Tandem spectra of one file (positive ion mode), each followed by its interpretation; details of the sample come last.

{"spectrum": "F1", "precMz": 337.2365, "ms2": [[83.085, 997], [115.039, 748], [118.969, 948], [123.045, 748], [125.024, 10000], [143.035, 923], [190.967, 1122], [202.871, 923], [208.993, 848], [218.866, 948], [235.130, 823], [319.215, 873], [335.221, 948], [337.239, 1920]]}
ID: Low-mass fragments fit 123.045 C7H7O2+, 115.039 C5H7O3+, 83.085 C6H11+. Ranked ion formulas (unconfirmed): C20H33O4+ (39% of fragment height). Eluted at 6.6 min.

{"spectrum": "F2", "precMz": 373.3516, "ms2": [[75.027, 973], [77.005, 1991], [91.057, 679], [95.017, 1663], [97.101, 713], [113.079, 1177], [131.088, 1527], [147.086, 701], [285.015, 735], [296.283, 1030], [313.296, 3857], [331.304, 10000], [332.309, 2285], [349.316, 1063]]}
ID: Precursor loses C3H6 to 331.304. Low-mass fragments fit 97.101 C7H13+. Eluted at 6.6 min.

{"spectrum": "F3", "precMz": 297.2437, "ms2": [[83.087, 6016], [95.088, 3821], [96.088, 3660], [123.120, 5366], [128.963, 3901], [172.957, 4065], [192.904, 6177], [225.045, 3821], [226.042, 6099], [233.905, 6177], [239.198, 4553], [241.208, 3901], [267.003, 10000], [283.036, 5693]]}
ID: Tentative composition C18H33O3+. Much of the strong signal is not assigned to this ion. Eluted at 6.6 min.

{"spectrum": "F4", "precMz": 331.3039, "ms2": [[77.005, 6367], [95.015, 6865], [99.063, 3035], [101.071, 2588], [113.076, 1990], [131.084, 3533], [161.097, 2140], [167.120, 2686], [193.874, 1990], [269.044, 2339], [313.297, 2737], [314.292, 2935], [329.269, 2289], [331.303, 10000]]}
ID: Low-mass fragments fit 101.071 C4H9N2O+. Eluted at 6.5 min.

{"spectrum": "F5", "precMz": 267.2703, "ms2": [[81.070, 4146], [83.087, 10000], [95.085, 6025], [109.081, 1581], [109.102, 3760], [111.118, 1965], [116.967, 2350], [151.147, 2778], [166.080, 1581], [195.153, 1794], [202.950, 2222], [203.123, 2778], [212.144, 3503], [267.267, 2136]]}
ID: Tentative composition C18H35O+. Much of the strong signal is not assigned to this ion. Eluted at 6.6 min.

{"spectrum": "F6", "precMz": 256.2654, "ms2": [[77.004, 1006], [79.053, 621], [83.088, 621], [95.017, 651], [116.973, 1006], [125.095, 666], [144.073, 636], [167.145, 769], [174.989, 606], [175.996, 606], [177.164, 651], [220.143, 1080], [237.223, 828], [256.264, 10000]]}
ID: Tentative composition C16H34NO+. A better scan would help confirm this. Eluted at 6.7 min.

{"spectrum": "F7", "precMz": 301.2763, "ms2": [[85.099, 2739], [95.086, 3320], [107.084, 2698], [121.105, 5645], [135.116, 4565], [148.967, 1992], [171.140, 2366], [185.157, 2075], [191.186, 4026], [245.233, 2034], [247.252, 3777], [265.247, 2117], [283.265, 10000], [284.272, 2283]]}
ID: Tentative composition C18H37O3+. Much of the strong signal is not assigned to this ion. Eluted at 6.6 min.

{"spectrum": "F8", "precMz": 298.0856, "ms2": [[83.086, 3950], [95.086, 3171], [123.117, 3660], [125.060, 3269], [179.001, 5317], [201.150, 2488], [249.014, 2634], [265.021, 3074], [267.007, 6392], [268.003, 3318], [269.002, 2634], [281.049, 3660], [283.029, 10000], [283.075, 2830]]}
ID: Low-mass fragments fit 123.117 C9H15+, 95.086 C7H11+, 83.086 C6H11+. Eluted at 6.7 min.

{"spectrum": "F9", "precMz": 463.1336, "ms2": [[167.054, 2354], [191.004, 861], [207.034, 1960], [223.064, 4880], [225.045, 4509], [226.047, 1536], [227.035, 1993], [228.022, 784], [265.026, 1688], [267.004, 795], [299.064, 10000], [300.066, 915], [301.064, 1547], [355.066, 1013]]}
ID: Ion formula C23H22F3N2O3S+; adduct and structure open. A better scan would help confirm this. Eluted at 6.6 min.
Annotated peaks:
- 167.054 C6H12FO2S+

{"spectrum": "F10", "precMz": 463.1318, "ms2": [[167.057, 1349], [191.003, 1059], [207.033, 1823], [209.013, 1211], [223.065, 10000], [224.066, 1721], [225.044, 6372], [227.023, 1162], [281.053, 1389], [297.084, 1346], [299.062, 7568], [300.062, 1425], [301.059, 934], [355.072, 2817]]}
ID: No annotation. Eluted at 6.7 min.

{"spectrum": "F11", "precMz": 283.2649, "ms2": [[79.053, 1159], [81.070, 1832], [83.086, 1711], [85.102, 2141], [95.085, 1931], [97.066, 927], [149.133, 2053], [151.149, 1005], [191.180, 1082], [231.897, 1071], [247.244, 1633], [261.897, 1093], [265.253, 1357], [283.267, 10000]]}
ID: Precursor loses H2O to 265.253, 2 H2O to 247.244. Ranked ion formulas (unconfirmed): C18H35O2+ (60% of fragment height). The first would be C18H34O2 as [M+H]+. Under C18H35O2+: main product ions: 265.253 C18H33O+, 247.244 C18H31+, 151.149 C11H19+, 149.133 C11H17+, 95.085 C7H11+, 85.102 C6H13+, 83.086 C6H11+, 81.070 C6H9+. Eluted at 6.6 min.

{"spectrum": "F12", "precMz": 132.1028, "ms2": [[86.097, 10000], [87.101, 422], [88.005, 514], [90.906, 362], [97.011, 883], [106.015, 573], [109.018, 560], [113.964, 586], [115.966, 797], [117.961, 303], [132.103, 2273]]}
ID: Tentatively Leucine, CC(C)CC(N)C(=O)O or a related isomer (C6H13NO2, [M+H]+). Class: Carboxylic acids and derivatives. Eluted at 6.6 min.
Annotated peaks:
- 132.103 C6H14NO2+ precursor
- 86.097 C5H12N+ loss of CH2O2
Chance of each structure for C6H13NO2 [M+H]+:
- 0.51 Leucine, CC(C)CC(N)C(=O)O
- 0.07 Isoleucine, CCC(C)C(N)C(=O)O
- 0.42 none of these

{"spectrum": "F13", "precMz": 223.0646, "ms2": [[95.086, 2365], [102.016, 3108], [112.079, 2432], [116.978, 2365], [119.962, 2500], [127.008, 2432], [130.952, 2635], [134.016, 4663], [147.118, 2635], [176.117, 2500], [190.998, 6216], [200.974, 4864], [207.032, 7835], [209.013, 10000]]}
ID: Low-mass fragments fit 95.086 C7H11+. Eluted at 6.7 min.

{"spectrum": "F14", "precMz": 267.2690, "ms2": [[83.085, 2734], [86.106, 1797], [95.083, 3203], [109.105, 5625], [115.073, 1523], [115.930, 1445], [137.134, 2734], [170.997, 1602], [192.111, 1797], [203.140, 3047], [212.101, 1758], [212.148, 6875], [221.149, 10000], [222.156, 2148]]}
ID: Tentative composition C18H35O+. Much of the strong signal is not assigned to this ion. Eluted at 6.6 min.

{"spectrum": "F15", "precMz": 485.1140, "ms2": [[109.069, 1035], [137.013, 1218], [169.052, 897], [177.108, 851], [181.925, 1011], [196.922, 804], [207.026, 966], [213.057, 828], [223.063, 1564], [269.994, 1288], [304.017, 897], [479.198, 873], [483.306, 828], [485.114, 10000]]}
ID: Tentative composition C23H21F3N2NaO3S+. Another ion of the same compound would help confirm this. Eluted at 6.5 min.

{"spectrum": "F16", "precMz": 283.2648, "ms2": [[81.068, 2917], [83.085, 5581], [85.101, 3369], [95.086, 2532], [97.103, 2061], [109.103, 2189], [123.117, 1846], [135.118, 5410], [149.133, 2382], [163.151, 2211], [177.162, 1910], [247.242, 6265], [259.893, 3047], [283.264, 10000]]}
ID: Ion formula C18H35O2+; adduct and structure open. Eluted at 6.6 min.

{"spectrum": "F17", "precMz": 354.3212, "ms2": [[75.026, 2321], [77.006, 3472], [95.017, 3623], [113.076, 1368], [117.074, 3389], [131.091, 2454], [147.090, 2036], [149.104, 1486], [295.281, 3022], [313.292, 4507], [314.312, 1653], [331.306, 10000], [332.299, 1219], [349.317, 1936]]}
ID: No confident match or formula. Eluted at 6.8 min.

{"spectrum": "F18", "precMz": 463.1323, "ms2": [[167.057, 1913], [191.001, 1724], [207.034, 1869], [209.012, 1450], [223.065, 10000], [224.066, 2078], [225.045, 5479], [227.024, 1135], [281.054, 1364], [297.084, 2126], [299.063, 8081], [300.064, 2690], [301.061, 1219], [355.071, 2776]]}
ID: Not annotated. Eluted at 6.7 min.

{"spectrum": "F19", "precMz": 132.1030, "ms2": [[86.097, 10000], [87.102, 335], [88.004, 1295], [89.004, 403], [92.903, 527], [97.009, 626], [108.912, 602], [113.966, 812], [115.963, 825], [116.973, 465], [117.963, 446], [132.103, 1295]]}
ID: C6H14NO2+; most likely C6H13NO2 as [M+H]+. No structure assigned. Class: Carboxylic acids and derivatives. A better scan would help confirm this. Eluted at 6.7 min.
Annotated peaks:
- 132.103 C6H14NO2+ precursor
- 86.097 C5H12N+ loss of CH2O2
Chance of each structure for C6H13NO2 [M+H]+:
- 0.11 Leucine, CC(C)CC(N)C(=O)O
- 0.05 Isoleucine, CCC(C)C(N)C(=O)O
- 0.03 Norleucine, CCCCC(N)C(=O)O
- 0.81 none of these

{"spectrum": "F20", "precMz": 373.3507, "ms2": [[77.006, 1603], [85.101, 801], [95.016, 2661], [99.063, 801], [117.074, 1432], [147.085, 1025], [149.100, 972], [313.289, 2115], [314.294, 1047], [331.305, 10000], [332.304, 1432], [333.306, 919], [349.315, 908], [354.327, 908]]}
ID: Precursor loses C3H6 to 331.305. Low-mass fragments fit 85.101 C6H13+. Eluted at 6.5 min.

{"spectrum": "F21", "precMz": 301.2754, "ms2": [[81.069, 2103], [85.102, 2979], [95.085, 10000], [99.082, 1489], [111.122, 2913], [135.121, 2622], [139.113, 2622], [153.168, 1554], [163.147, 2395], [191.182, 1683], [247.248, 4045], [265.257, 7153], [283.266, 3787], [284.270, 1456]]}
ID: Ion formula C18H37O3+; adduct and structure open. Eluted at 6.6 min.

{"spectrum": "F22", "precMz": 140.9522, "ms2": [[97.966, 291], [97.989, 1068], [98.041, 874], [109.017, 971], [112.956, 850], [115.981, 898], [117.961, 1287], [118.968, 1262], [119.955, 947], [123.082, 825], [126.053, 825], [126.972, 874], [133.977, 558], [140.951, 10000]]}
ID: Reads as inorganic or metal-containing ion. Eluted at 6.7 min.

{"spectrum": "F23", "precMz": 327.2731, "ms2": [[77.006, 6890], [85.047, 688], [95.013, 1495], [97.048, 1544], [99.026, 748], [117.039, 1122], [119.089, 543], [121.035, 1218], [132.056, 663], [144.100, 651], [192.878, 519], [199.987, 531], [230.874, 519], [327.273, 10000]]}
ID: Low-mass fragments fit 95.013 C5H3O2+. Eluted at 6.7 min.

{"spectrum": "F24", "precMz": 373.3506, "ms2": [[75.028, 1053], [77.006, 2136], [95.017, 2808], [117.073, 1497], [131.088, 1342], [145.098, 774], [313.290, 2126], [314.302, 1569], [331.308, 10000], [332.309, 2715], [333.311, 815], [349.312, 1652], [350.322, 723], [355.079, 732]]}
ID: Not annotated. Eluted at 6.5 min.

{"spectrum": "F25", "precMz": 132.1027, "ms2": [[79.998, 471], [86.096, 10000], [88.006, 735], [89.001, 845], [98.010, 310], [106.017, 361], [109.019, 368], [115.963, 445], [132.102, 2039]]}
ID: Tentatively Leucine, CC(C)CC(N)C(=O)O or a related isomer (C6H13NO2, [M+H]+). Class: Carboxylic acids and derivatives. Eluted at 6.6 min.
Annotated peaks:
- 132.102 C6H14NO2+ precursor
- 86.096 C5H12N+ loss of CH2O2
Chance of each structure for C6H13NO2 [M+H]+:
- 0.65 Leucine, CC(C)CC(N)C(=O)O
- 0.06 Isoleucine, CCC(C)C(N)C(=O)O
- 0.29 none of these

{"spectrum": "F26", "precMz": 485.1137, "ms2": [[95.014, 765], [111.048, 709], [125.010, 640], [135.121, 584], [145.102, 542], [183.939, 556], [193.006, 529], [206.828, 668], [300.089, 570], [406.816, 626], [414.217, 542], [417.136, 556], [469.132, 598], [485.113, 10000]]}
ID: Tentative composition C23H21F3N2NaO3S+. Another ion of the same compound would help confirm this. Eluted at 6.5 min.
Annotated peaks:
- 485.113 C23H21F3N2NaO3S+ precursor
- 111.048 C6H6FN+•
- 95.014 C2H4FO3+

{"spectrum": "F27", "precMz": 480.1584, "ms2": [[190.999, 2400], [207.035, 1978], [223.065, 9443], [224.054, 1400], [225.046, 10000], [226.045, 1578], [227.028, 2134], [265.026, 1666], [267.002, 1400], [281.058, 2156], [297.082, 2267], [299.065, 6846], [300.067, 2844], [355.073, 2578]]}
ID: Tentative composition C23H25F3N3O3S+. Another ion of the same compound would help confirm this. Eluted at 6.6 min.
Annotated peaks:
- 355.073 C16H14F3N2O2S+ loss of C7H11NO
- 297.082 C20H10FN2+ loss of C3H15F2NO3S
- 190.999 C4H6F3O3S+

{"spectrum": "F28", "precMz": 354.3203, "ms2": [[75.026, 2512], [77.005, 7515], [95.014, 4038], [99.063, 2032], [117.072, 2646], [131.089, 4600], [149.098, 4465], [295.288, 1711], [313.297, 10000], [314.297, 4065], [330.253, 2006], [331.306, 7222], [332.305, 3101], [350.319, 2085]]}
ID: No annotation. Eluted at 6.8 min.

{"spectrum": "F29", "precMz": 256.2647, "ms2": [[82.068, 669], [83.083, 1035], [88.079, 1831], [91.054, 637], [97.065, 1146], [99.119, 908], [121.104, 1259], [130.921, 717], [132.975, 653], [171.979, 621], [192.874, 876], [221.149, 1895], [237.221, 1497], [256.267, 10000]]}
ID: Unknown. Eluted at 6.7 min.

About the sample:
Acquired on: maXis
Sample metadata: run type: blank
Study: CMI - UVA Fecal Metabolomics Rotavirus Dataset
Keywords: CMI, GNPS, Fecal, Metabolomics
